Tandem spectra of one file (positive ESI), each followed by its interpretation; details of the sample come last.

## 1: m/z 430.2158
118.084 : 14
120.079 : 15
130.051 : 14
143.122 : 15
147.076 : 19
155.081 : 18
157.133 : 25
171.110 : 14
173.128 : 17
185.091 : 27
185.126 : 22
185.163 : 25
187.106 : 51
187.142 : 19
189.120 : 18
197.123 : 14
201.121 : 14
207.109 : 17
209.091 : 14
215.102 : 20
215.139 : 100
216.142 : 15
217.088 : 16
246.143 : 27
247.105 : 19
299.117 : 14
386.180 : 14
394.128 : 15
Fragments with one fitting formula: 173.128 C8H17N2O2+, 157.133 C8H17N2O+, 155.081 C7H11N2O2+, 147.076 C5H11N2O3+. Formula: undetermined. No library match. Elutes at 1.5 min.

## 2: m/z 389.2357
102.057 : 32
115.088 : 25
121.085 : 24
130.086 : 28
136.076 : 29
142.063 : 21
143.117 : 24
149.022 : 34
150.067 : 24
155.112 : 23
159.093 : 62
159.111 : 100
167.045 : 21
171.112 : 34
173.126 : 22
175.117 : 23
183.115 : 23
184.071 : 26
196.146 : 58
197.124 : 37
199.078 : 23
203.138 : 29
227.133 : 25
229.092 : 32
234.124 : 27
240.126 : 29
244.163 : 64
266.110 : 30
Fragments with one fitting formula: 143.117 C7H15N2O+, 130.086 C6H12NO2+, 121.085 C5H13O3+. Formula: undetermined. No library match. Elutes at 2.0 min.

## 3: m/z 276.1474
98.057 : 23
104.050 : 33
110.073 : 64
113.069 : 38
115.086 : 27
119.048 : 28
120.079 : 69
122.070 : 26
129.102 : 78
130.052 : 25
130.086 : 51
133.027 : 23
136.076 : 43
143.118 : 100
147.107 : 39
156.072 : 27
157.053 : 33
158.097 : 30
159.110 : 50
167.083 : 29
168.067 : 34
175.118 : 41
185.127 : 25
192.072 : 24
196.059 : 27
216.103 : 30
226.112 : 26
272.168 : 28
Fragments with one fitting formula: 143.118 C7H15N2O+, 130.086 C6H12NO2+, 115.086 C5H11N2O+. Formula: undetermined. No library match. Elutes at 0.5 min.

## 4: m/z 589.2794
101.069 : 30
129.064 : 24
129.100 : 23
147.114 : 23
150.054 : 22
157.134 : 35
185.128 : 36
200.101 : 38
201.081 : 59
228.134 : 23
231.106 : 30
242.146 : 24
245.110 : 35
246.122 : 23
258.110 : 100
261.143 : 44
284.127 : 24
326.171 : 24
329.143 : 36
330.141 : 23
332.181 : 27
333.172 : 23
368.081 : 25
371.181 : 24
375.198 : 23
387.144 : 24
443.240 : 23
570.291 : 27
Formula: undetermined. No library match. Elutes at 1.5 min.

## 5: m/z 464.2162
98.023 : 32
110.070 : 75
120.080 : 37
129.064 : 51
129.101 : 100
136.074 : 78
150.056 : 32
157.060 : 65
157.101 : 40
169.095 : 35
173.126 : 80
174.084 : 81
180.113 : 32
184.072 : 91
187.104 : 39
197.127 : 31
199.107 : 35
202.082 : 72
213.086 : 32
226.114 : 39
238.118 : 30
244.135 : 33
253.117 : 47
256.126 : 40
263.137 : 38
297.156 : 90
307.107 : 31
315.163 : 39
Fragments with one fitting formula: 157.060 C6H9N2O3+, 110.070 C5H8N3+, 98.023 C4H4NO2+. Commonly read as 110.070 (histidine immonium), though other structures fit. Formula: undetermined. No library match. Elutes at 2.4 min.

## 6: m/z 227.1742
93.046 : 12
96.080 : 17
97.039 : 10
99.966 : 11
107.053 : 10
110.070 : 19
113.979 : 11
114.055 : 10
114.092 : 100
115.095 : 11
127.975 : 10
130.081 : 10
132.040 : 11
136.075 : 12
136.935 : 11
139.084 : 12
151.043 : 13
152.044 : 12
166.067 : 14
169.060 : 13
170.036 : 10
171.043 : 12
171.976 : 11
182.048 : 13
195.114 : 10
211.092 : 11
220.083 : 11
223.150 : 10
Best ion formula, uncertain: C12H23N2O2+. This spectrum alone may not be enough to confirm it. Some main peaks are unassigned, so the spectrum may be mixed. Elutes at 1.1 min.

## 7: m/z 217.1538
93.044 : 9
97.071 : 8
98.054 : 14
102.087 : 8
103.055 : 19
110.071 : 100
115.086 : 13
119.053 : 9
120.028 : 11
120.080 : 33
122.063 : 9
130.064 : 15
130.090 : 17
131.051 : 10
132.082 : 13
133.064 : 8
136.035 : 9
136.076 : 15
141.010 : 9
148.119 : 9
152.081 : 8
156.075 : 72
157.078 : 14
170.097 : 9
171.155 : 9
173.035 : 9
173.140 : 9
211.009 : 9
Fragments with one fitting formula: 115.086 C5H11N2O+. Formula: undetermined. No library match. Elutes at 0.5 min.

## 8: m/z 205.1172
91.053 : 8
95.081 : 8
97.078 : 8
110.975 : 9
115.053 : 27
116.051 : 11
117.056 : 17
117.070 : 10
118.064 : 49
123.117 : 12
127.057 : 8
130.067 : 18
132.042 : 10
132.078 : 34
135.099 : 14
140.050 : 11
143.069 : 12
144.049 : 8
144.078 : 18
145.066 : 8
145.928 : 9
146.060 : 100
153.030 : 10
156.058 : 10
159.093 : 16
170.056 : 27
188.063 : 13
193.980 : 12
Formula: undetermined. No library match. Elutes at 1.4 min.

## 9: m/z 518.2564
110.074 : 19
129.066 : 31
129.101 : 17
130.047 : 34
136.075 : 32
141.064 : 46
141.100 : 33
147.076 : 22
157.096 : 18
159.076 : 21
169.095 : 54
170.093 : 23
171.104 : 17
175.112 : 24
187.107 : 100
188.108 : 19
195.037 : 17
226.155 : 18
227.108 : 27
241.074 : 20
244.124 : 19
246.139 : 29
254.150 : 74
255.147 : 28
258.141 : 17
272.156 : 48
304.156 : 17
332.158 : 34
Fragments with one fitting formula: 159.076 C6H11N2O3+, 147.076 C5H11N2O3+, 129.066 C5H9N2O2+. Formula: undetermined. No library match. Elutes at 1.8 min.

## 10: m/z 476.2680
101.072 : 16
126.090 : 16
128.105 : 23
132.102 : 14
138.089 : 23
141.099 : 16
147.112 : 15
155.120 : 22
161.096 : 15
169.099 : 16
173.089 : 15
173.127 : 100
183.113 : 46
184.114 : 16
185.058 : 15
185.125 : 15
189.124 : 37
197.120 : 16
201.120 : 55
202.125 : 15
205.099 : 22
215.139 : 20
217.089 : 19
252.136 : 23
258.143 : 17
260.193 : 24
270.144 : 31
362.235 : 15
Fragments with one fitting formula: 147.112 C6H15N2O2+. Formula: undetermined. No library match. Elutes at 1.3 min.

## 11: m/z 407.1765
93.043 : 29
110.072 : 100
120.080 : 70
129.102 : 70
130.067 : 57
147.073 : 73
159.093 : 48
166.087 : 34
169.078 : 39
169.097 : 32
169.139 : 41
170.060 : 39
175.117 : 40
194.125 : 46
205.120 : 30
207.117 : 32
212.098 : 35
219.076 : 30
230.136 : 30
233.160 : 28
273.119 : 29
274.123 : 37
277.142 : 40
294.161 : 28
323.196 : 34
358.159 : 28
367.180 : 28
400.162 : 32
Formula: undetermined. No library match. Elutes at 2.4 min.

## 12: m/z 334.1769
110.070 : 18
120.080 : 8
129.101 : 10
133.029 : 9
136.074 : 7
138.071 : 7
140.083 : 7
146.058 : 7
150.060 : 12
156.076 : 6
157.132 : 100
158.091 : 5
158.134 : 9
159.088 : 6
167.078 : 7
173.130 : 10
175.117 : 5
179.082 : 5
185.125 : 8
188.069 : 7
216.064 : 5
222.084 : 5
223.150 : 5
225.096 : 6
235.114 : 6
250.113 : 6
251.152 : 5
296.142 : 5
Fragments with one fitting formula: 156.076 C6H10N3O2+. Formula: undetermined. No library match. Elutes at 2.2 min.

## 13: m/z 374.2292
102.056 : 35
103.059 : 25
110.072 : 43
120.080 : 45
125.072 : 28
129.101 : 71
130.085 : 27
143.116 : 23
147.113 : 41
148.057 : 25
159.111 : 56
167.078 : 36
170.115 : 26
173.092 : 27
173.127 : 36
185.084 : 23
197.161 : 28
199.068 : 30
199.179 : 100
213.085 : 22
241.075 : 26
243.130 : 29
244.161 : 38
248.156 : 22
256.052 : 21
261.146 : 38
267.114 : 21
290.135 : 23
Fragments with one fitting formula: 130.085 C6H12NO2+. Formula: undetermined. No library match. Elutes at 2.1 min.

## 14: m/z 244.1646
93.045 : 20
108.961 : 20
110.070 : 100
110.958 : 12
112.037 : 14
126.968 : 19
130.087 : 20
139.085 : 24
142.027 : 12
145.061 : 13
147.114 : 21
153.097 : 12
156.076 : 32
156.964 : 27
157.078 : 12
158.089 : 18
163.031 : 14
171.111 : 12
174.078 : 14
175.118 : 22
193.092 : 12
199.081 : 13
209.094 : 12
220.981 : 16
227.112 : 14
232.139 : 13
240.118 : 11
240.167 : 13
Fragments with one fitting formula: 156.076 C6H10N3O2+, 110.070 C5H8N3+. Commonly read as 110.070 (histidine immonium), though other structures fit. Formula: undetermined. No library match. Elutes at 0.2 min.

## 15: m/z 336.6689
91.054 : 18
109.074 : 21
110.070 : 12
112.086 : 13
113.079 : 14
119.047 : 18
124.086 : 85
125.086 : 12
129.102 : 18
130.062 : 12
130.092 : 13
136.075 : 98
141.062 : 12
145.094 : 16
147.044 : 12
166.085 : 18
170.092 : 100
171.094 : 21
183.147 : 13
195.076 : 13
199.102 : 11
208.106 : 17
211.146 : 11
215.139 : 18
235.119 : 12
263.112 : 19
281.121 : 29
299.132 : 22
Fragments with one fitting formula: 124.086 C6H10N3+, 112.086 C5H10N3+, 110.070 C5H8N3+, 91.054 C7H7+. Commonly read as 91.054 (benzyl or tropylium), though other structures fit. Formula: undetermined. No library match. Elutes at 1.6 min.

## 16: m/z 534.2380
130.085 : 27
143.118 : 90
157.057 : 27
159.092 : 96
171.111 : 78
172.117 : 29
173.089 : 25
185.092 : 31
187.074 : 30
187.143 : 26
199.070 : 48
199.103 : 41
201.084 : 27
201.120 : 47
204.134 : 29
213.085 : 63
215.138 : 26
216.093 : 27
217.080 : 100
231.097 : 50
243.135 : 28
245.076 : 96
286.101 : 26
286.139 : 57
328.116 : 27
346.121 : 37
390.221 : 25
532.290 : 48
Fragments with one fitting formula: 143.118 C7H15N2O+, 130.085 C6H12NO2+. Formula: undetermined. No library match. Elutes at 0.7 min.

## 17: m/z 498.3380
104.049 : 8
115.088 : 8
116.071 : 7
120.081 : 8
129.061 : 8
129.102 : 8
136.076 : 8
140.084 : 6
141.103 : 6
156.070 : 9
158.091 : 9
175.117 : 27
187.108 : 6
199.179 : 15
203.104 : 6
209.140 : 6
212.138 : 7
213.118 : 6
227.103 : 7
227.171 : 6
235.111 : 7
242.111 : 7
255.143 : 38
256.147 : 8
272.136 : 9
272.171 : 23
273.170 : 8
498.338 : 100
Fragments with one fitting formula: 116.071 C5H10NO2+, 104.049 C7H6N+. Formula: undetermined. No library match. Elutes at 0.9 min.

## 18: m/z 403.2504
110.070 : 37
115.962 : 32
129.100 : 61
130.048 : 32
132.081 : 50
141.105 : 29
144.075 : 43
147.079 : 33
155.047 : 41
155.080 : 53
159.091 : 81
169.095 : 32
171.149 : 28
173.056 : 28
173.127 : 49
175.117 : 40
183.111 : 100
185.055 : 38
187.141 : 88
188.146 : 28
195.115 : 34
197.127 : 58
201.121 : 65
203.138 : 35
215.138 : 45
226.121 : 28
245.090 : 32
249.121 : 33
Fragments with one fitting formula: 171.149 C9H19N2O+, 159.091 C10H11N2+. Commonly read as 159.091 (tryptophan immonium), though other structures fit. Formula: undetermined. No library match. Elutes at 2.5 min.

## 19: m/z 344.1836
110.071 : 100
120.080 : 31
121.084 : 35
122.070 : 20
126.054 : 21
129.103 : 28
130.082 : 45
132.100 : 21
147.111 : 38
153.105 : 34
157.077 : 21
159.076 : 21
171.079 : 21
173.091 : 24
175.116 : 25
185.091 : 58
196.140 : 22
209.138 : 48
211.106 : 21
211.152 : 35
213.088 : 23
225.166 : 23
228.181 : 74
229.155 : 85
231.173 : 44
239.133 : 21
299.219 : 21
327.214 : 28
Fragments with one fitting formula: 110.071 C5H8N3+. Commonly read as 110.071 (histidine immonium), though other structures fit. Formula: undetermined. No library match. Elutes at 1.2 min.

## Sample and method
Sample origin: Mus musculus
MS platform: maXis
Preparation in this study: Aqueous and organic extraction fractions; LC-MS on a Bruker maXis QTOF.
Run details: extract: aqueous
Dataset: Mouse dataset
